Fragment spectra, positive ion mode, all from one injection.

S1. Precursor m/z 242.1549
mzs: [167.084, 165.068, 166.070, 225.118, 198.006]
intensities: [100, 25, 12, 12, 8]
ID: Ion formula probably C16H20NO+. This scan alone may not settle the call. It comes off at 3.6 min.

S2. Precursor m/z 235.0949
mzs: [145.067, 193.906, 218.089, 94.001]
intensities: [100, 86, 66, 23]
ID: Ion formula probably C13H15O4+. This scan alone may not settle the call. It comes off at 3.8 min.

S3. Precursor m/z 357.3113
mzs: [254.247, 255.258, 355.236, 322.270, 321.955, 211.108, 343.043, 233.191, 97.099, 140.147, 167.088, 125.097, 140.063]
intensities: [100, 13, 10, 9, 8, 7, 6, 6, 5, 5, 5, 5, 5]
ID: Ion formula probably C20H41N2O3+. It comes off at 5.0 min.
Candidates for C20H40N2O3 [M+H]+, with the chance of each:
carboxymethyl-dimethyl-[3-(tridecanoylamino)propyl]azanium, CCCCCCCCCCCCC(=O)NCCC[N+](C)(C)CC(=O)[O-] (0.17)
none of these (0.83)
Peak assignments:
125.097 = C8H13O+
254.247 = C16H32NO+ (loss of C4H9NO2)

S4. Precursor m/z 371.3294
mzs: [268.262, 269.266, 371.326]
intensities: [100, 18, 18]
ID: Ion formula probably C21H43N2O3+. It comes off at 5.3 min.
Peak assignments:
268.262 = C17H34NO+ (loss of C4H9NO2)
371.326 = C21H43N2O3+ (precursor)

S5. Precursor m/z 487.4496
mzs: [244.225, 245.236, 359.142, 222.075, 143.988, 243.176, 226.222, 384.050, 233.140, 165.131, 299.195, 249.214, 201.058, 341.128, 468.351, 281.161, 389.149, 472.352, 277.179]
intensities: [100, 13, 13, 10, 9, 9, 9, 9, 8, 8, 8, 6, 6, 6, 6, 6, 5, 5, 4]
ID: Ion formula probably C28H59N2O4+. This scan alone may not settle the call. It comes off at 5.4 min.
Peak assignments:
244.225 = C14H30NO2+

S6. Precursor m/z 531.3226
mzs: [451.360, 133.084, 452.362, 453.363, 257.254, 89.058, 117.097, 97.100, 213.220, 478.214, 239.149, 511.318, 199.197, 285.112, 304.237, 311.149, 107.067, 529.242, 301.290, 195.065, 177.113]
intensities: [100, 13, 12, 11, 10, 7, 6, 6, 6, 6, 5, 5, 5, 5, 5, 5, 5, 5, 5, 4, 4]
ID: Ion formula probably C24H51O10S+. This scan alone may not settle the call. It comes off at 6.1 min.
Candidates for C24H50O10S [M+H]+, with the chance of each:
CCCCCCCCCCCCOCCOCCOCCOCCOCCOCCOS(=O)(=O)O (0.29)
none of these (0.71)
Peak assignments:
89.058 = C4H9O2+
97.100 = C7H13+
177.113 = C8H17O4+
195.065 = C10H11O4+
213.220 = C14H29O+
239.149 = C10H23O6+
451.360 = C24H51O7+ (loss of SO3)

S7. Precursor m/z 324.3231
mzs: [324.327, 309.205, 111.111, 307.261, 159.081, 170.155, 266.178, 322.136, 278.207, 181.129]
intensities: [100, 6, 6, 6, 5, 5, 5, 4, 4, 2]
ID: Ion formula probably C21H42NO+. May be an in-source fragment. It comes off at 6.4 min.

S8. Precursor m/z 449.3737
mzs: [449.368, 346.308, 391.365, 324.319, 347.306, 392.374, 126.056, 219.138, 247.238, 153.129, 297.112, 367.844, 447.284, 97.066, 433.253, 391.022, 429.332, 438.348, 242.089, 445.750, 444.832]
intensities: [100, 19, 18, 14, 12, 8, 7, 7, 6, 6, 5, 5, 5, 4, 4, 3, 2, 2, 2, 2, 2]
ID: [M+Na]+ of C25H50N2O3; a weak lead is carboxymethyl-dimethyl-[3-(octadecanoylamino)propyl]azanium, CCCCCCCCCCCCCCCCCC(=O)NCCC[N+](C)(C)CC(=O)[O-] or something close to it. This ion alone may not settle the call. It comes off at 6.4 min.
Peak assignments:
126.056 = C6H8NO2+
219.138 = C14H19O2+
347.306 = C22H39N2O+ (loss of C3H11NaO2)
391.365 = C23H48N2NaO+ (loss of C2H2O2)
449.368 = C25H50N2NaO3+ (precursor)

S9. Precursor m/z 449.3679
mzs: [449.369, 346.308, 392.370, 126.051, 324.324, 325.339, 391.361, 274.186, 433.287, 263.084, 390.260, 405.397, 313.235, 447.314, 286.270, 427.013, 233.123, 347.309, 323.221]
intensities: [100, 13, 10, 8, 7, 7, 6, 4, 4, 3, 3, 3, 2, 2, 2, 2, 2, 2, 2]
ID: Ion formula C25H50N2NaO3+; adduct and structure open. This ion alone may not settle the call. It comes off at 6.4 min.

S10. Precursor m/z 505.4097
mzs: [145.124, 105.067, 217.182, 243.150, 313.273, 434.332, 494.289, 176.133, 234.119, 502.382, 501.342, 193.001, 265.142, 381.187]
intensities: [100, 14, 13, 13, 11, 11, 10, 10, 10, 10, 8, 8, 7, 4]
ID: Ion formula probably C28H57O7+. Some main peaks are unassigned, so the spectrum may be mixed. It comes off at 6.8 min.

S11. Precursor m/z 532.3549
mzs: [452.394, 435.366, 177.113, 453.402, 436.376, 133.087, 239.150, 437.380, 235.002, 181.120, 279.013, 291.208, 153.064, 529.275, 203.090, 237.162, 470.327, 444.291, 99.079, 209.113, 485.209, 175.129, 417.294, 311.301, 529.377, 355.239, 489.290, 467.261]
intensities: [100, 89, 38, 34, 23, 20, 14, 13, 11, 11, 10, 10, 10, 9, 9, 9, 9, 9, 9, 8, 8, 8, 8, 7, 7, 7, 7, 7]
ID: Ion formula probably C24H54NO9S+. This scan alone may not settle the call. It comes off at 6.8 min.

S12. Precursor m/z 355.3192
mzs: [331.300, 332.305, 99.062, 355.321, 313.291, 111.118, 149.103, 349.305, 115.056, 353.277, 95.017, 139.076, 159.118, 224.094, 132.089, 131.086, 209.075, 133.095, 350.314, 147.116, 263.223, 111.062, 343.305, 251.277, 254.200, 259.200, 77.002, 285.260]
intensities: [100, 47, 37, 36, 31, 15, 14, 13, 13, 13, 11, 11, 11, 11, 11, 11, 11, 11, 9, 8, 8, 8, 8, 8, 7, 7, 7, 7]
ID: Small ions: 139.076 C8H11O2+, 131.086 C10H11+, 111.118 C8H15+. It comes off at 7.0 min.

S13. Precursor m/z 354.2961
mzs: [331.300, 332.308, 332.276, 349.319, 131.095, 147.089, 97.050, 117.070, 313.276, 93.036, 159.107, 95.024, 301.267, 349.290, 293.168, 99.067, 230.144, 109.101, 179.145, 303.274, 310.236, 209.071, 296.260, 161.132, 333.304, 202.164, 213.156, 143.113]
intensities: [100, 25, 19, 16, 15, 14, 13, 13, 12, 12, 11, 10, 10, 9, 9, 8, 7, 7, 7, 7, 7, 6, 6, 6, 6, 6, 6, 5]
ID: Small ions: 117.070 C9H9+, 109.101 C8H13+, 97.050 C3H5N4+. It comes off at 7.8 min.

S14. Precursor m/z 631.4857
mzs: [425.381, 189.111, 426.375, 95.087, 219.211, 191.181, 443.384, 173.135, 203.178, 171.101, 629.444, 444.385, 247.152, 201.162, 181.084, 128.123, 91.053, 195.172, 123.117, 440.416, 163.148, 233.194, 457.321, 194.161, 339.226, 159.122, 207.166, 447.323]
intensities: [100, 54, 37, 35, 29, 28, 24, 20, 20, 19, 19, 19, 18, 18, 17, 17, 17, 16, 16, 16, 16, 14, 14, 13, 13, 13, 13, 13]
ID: Small ions: 163.148 C12H19+, 123.117 C9H15+. It comes off at 7.8 min.

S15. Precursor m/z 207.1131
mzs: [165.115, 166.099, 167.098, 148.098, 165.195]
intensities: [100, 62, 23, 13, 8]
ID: Ion formula probably C11H15N2O2+. This ion alone may not settle the call. It comes off at 8.0 min.
Peak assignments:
165.115 = C10H15NO+•
166.099 = C10H14O2+•

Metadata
Organism: Homo sapiens
Acquired on: maXis
Preparation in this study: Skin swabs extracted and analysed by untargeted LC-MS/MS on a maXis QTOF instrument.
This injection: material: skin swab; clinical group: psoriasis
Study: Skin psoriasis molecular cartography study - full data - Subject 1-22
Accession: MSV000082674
